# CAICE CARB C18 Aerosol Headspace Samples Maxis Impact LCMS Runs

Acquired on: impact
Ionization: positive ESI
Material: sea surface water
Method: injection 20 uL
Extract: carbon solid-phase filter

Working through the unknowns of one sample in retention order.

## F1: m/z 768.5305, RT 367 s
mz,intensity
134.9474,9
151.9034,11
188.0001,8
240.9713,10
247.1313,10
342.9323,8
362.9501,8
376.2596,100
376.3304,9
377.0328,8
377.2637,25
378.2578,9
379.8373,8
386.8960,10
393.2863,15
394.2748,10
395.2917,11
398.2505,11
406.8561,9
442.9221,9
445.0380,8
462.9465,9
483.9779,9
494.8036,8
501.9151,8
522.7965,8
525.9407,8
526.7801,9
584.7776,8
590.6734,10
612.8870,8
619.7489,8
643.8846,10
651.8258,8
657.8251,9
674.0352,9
Ion formula probably C42H70N7O6+. This ion alone may not settle the call.

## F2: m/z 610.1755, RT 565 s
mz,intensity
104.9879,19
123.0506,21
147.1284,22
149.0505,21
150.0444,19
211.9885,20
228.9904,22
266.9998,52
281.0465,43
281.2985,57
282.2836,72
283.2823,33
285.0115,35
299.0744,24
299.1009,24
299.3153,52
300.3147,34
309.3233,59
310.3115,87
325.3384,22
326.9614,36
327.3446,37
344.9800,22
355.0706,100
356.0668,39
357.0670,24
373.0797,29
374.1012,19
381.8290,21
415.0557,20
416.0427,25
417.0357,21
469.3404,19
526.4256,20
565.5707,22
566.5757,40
Ion formula probably C27H32NO15+. Some main peaks are unassigned, so the spectrum may be mixed.

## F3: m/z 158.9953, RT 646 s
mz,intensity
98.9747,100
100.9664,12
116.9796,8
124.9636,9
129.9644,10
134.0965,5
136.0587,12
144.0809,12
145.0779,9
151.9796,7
Precursor loses C2H4O2 to 98.9747. Ranked ion formulas (unconfirmed): C5H4ClN2O2+, score 0.22.
